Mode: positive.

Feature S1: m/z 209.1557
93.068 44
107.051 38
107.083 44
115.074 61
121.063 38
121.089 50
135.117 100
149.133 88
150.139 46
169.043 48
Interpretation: Ion formula probably C13H21O2+. Much of the strong signal is not assigned to this ion. RT = 317 s

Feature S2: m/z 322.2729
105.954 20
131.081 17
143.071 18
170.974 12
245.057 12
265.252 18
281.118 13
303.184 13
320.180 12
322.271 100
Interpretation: Ion formula C18H37NNaO2+; adduct and structure open. Another ion of the same compound would help confirm this. RT = 329 s

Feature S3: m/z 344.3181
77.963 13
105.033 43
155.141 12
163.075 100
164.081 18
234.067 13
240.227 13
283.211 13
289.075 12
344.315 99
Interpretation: Ion formula probably C20H42NO3+. This scan alone may not settle the call. RT = 364 s

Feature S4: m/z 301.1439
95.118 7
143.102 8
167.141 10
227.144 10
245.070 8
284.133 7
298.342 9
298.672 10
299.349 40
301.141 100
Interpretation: Ion formula probably C16H22NaO4+. Another ion of the same compound would help confirm this. RT = 387 s

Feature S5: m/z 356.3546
113.082 9
160.991 8
283.187 8
309.331 8
314.286 10
321.320 10
322.324 9
338.341 100 C22H44NO+
339.343 24
354.292 8
Interpretation: Ion formula probably C22H46NO2+. RT = 398 s

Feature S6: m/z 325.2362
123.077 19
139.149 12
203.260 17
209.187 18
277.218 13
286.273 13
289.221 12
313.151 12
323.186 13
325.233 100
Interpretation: Ion formula C17H34NaO4+; adduct and structure open. Another ion of the same compound would help confirm this. RT = 399 s

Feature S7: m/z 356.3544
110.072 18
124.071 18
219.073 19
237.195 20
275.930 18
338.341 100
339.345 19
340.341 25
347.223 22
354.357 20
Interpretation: Ion formula probably C22H46NO2+. Much of the strong signal is not assigned to this ion. RT = 399 s

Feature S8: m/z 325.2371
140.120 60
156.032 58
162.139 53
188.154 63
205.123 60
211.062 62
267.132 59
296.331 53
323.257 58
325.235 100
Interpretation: Ion formula C17H34NaO4+; adduct and structure open. Another ion of the same compound would help confirm this. Much of the strong signal is not assigned to this ion. RT = 401 s

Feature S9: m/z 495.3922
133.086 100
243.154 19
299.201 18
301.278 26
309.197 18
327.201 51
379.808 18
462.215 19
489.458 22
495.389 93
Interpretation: Tentatively Dodecylheptaglycol, CCCCCCCCCCCCOCCOCCOCCOCCOCCOCCOCCO or a related isomer (C26H54O8, [M+H]+). Much of the strong signal is not assigned to this ion. RT = 407 s

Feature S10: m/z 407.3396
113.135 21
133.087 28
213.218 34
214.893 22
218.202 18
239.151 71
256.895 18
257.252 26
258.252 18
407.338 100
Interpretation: [M+H]+ of C22H46O6; probably Laureth-5, CCCCCCCCCCCCOCCOCCOCCOCCOCCO or a near isomer. Much of the strong signal is not assigned to this ion. RT = 409 s

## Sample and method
Source: Homo sapiens
Mass spectrometer: maXis
Study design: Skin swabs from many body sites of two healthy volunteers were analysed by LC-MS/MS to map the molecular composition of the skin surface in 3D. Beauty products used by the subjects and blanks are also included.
This injection: extract: ethanol-water (1:1); material: skin swab; clinical group: healthy; method: electrospray ionization (positive), C18 reverse phase, maXis Impact
Study: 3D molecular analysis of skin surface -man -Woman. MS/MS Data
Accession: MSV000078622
